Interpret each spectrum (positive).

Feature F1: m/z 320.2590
[320.2585,100 [C20H34NO2+ precursor];91.0543,55 [C7H7+];228.1961,29 [C13H26NO2+ (loss of C7H8)]]
-> Likely formula C20H34NO2 ([M]+, ion C20H34NO2+). Likely class: Benzene and substituted derivatives. Confidence 0.85. Elutes at 3.5 min.
Candidates for C20H34NO2 [M]+, with the chance of each: C[N+](C)(CCCCCCCCCCC(=O)O)Cc1ccccc1 (in silico): 16%; not listed: 84%

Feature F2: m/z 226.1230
[91.0544,100 [C7H7+];162.0076,21;84.9599,18;226.1227,15 [C15H16NO+ precursor];181.1013,9 [C14H13+ (loss of CH3NO)];148.0757,9 [C9H10NO+ (loss of C6H6)];143.9969,8;161.9699,5]
-> Tentative composition C15H16NO+. Confidence 0.82. Elutes at 4.4 min.

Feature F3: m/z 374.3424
[374.3421,100 [C25H44NO+ precursor];91.0543,60 [C7H7+];282.2791,30 [C18H36NO+ (loss of C7H8)];338.2426,3;336.2454,3]
-> Likely formula C25H44NO ([M]+, ion C25H44NO+). Likely class: Benzene and substituted derivatives. Confidence 0.83. Elutes at 5.1 min.
Candidates for C25H44NO [M]+, with the chance of each: benzyl-hexadecanoyl-dimethylazanium, CCCCCCCCCCCCCCCC(=O)[N+](C)(C)Cc1ccccc1: 49%; CC(=O)CCCCCCCCCCCCCC[N+](C)(C)Cc1ccccc1 (in silico): 4%; not listed: 47%

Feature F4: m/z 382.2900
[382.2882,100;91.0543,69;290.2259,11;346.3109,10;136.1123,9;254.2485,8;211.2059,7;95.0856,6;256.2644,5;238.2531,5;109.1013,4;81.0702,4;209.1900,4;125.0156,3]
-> Fragments with one fitting formula: 136.1123 C9H14N+, 109.1013 C8H13+, 95.0856 C7H11+, 91.0543 C7H7+, 81.0702 C6H9+. Possible markers: 91.0543 (benzyl or tropylium). Formula: undetermined. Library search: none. Elutes at 5.1 min.

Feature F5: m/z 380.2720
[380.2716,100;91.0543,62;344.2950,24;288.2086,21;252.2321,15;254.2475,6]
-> Mass differences fit HCl to 344.2950. Fragments with one fitting formula: 91.0543 C7H7+. Possible markers: 91.0543 (benzyl or tropylium). Formula: undetermined. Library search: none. Elutes at 4.6 min.

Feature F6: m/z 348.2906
[348.2902,100 [C22H38NO2+ precursor];91.0543,56 [C7H7+];256.2272,30 [C15H30NO2+ (loss of C7H8)]]
-> Likely formula C22H38NO2 ([M]+, ion C22H38NO2+). Confidence 0.87. Elutes at 4.1 min.
Candidates for C22H38NO2 [M]+, with the chance of each: C[N+](C)(CCCCCCCCCCCCC(=O)O)Cc1ccccc1 (in silico): 14%; not listed: 86%

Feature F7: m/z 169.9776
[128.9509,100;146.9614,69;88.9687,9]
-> Likely inorganic or metal-containing ion. Confidence 0.80. Elutes at 4.9 min.

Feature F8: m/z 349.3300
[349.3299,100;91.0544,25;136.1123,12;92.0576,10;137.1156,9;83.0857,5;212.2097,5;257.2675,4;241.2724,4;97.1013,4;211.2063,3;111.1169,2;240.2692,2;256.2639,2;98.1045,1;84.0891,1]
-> Tentative composition C23H42NO+. What was isolated is the M+1 isotope of that ion. Confidence 0.87. Elutes at 5.0 min.

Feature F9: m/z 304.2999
[304.2996,100 [C21H38N+ precursor];91.0543,55 [C7H7+];212.2374,30 [C14H30N+ (loss of C7H8)]]
-> Benzododecinium, CCCCCCCCCCCC[N+](C)(C)Cc1ccccc1 or a close isomer (C21H38N, [M]+). Likely class: Benzene and substituted derivatives. Confidence 0.97. Elutes at 5.1 min.
Candidates for C21H38N [M]+, with the chance of each: Benzododecinium, CCCCCCCCCCCC[N+](C)(C)Cc1ccccc1: 97%; not listed: 3%

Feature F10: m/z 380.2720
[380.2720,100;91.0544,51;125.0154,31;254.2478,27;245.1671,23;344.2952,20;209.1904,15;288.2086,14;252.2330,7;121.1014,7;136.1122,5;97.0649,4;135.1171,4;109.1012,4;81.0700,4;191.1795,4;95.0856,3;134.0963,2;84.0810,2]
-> Mass differences fit HCl to 344.2952. Fragments with one fitting formula: 136.1122 C9H14N+, 135.1171 C10H15+, 121.1014 C9H13+, 109.1012 C8H13+, 97.0649 C6H9O+, 95.0856 C7H11+, 91.0544 C7H7+, 81.0700 C6H9+. Possible markers: 91.0544 (benzyl or tropylium). Ranked ion formulas (unconfirmed): C22H39NO2P+ (93% of fragment height). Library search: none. Elutes at 5.0 min.

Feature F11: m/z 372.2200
[91.0543,100 [C7H7+];372.2224,82 [C21H36Cl2N+ precursor];125.0153,41 [C7H6Cl+];246.1984,28 [C14H29ClN+];280.1593,20 [C14H28Cl2N+ (loss of C7H8)];244.1826,15 [C14H27ClN+];336.2452,11 [C21H35ClN+ (loss of HCl)];210.2216,4 [C14H28N+]]
-> Tentative composition C21H36Cl2N+. Confidence 0.77. Elutes at 5.2 min.

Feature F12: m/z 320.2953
[320.2950,100 [C21H38NO+ precursor];91.0543,40 [C7H7+];228.2325,22 [C14H30NO+ (loss of C7H8)];212.2375,3 [C14H30N+]]
-> Likely formula C21H38NO ([M]+, ion C21H38NO+). Confidence 0.92. Elutes at 3.9 min.
Candidates for C21H38NO [M]+, with the chance of each: benzyl-(12-hydroxydodecyl)-dimethylazanium, C[N+](C)(CCCCCCCCCCCCO)Cc1ccccc1: 30%; benzyl-(2-hydroxydodecyl)-dimethylazanium, CCCCCCCCCCC(O)C[N+](C)(C)Cc1ccccc1: 12%; benzyl-(11-hydroxydodecyl)-dimethylazanium, CC(O)CCCCCCCCCC[N+](C)(C)Cc1ccccc1: 10%; not listed: 48%

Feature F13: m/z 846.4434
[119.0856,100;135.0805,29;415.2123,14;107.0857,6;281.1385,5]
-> Fragments with one fitting formula: 119.0856 C9H11+, 107.0857 C8H11+. Formula: undetermined. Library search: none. Elutes at 4.8 min.

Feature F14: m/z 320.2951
[320.2946,100 [C21H38NO+ precursor];91.0543,52 [C7H7+];212.2374,18 [C14H30N+];228.2334,16 [C14H30NO+ (loss of C7H8)];92.0578,9;227.2206,8;107.0492,5 [C7H7O+];136.1122,4 [C9H14N+];214.2533,3 [C14H32N+]]
-> Likely formula C21H38NO ([M]+, ion C21H38NO+). Likely class: Benzene and substituted derivatives. Confidence 0.89. Elutes at 5.1 min.
Candidates for C21H38NO [M]+, with the chance of each: benzyl-(12-hydroxydodecyl)-dimethylazanium, C[N+](C)(CCCCCCCCCCCCO)Cc1ccccc1: 30%; benzyl-(2-hydroxydodecyl)-dimethylazanium, CCCCCCCCCCC(O)C[N+](C)(C)Cc1ccccc1: 12%; benzyl-(11-hydroxydodecyl)-dimethylazanium, CC(O)CCCCCCCCCC[N+](C)(C)Cc1ccccc1: 10%; not listed: 48%

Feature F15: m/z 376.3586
[376.3582,100 [C25H46NO+ precursor];91.0544,44 [C7H7+];284.2948,25 [C18H38NO+ (loss of C7H8)];136.1121,3 [C9H14N+]]
-> Tentatively benzyl-(2-hydroxyhexadecyl)-dimethylazanium, CCCCCCCCCCCCCCC(O)C[N+](C)(C)Cc1ccccc1 or a related isomer (C25H46NO, [M]+). Confidence 0.51. Elutes at 4.9 min.
Candidates for C25H46NO [M]+, with the chance of each: benzyl-(2-hydroxyhexadecyl)-dimethylazanium, CCCCCCCCCCCCCCC(O)C[N+](C)(C)Cc1ccccc1: 28%; not listed: 72%

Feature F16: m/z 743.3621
[683.3411,100 [C36H52NaO11+ (loss of C2H4O2)];743.3619,56 [C38H56NaO13+ precursor];351.1419,31 [C16H24NaO7+]]
-> [M+Na]+ of C38H56O13; probably Cucurbitacin B 2-O-beta-D-glucoside, CC(=O)OC(C)(C)C=CC(=O)C(C)(O)C1C(O)CC2(C)C3CC=C4C(CC(OC5OC(CO)C(O)C(O)C5O)C(=O)C4(C)C)C3(C)C(=O)CC12C or a near isomer. Confidence 0.87. Elutes at 3.7 min.
Candidates for C38H56O13 [M+Na]+, with the chance of each: Cucurbitacin B 2-O-beta-D-glucoside, CC(=O)OC(C)(C)C=CC(=O)C(C)(O)C1C(O)CC2(C)C3CC=C4C(CC(OC5OC(CO)C(O)C(O)C5O)C(=O)C4(C)C)C3(C)C(=O)CC12C: 49%; CC(=O)OC(C)(C)C=CC(=O)C(C)(O)C1C(OC2OC(CO)C(O)C(O)C2O)CC2(C)C3CC=C4C(CC(O)C(=O)C4(C)C)C3(C)C(=O)CC12C: 5%; CC(=O)OC(C)(C)C=CC(=O)C(C)(O)C1C(O)CC2(C)C3CC=C4C(CC5OC6OC(CO)C(O)C(O)C6OC5(O)C4(C)C)C3(C)C(=O)CC12C: 5%; not listed: 41%

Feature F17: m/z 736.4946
[120.9662,100;164.0083,88 [C2H8NNaO4P+];595.4684,71 [C37H64NaO4+];736.4944,22 [C39H72NNaO8P+ precursor];573.4870,21;95.0855,12 [C7H11+];93.0700,11 [C7H9+];693.4426,11;81.0703,10 [C6H9+];109.1009,7 [C8H13+];103.0876,6;178.8875,6;275.1103,5;121.1003,5 [C9H13+];79.0546,4 [C6H7+]]
-> The ion is C39H72NNaO8P+. Likely class: Glycerophospholipids. Confidence 0.92. Elutes at 5.1 min.

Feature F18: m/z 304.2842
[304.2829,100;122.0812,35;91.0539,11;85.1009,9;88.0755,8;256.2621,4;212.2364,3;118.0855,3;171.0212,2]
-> Ranked ion formulas (unconfirmed): C17H38NO3+ (84% of fragment height). If C17H38NO3+: main product ions: 212.2364 C14H30N+, 122.0812 C4H12NO3+, 118.0855 C5H12NO2+, 91.0539 C7H7+, 88.0755 C4H10NO+, 85.1009 C6H13+. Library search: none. Elutes at 4.5 min.

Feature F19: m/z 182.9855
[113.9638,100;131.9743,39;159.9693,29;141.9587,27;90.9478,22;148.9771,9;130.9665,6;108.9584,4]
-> Likely inorganic or metal-containing ion. Confidence 0.80. Elutes at 4.9 min.

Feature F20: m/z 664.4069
[467.3160,100 [C30H43O4+];189.1275,63 [C13H17O+];325.2164,59 [C22H29O2+];385.2387,43 [C24H33O4+];449.3063,37;343.2268,35 [C22H31O3+];109.1013,30 [C8H13+];147.1167,26 [C11H15+];367.2269,26 [C24H31O3+];425.3051,21 [C28H41O3+];407.2950,20 [C28H39O2+];423.2887,16 [C28H39O3+];307.2056,15 [C22H27O+];171.1172,8 [C13H15+];175.1122,8 [C12H15O+];145.1010,8 [C11H13+];283.2056,7 [C20H27O+];149.0964,7 [C10H13O+];119.0856,7 [C9H11+];83.0856,6 [C6H11+];107.0853,6 [C8H11+];161.1323,6 [C12H17+]]
-> Likely formula C36H54O10 ([M+NH4]+, ion C36H58NO10+). Likely class: Steroids and steroid derivatives. Confidence 0.89. Elutes at 4.2 min.
Candidates for C36H54O10 [M+NH4]+, with the chance of each: CC(C)=CC1CC(C)(O)C2C(CC3(C)C4CC=C5C(CC(OC6OC(CO)C(O)C(O)C6O)C(=O)C5(C)C)C4(C)C(=O)CC23C)O1 (in silico): 12%; not listed: 88%

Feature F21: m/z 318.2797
[318.2793,100 [C21H36NO+ precursor];91.0544,42 [C7H7+];226.2169,29 [C14H28NO+ (loss of C7H8)]]
-> Likely formula C21H36NO ([M]+, ion C21H36NO+). Likely class: Benzene and substituted derivatives. Confidence 0.88. Elutes at 4.1 min.
Candidates for C21H36NO [M]+, with the chance of each: CC(=O)CCCCCCCCCC[N+](C)(C)Cc1ccccc1 (in silico): 21%; not listed: 79%

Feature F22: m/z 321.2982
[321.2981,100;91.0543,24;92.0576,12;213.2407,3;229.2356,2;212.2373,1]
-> Tentative composition C21H38NO+. What was isolated is the M+1 isotope of that ion. Confidence 0.62. Elutes at 4.7 min.

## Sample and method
Source: Cucumis melo
Acquired on: Q Exactive
Time: 5 days
Material: root, start section
Dataset: bacterized roots
Keywords: Bacterized melon roots
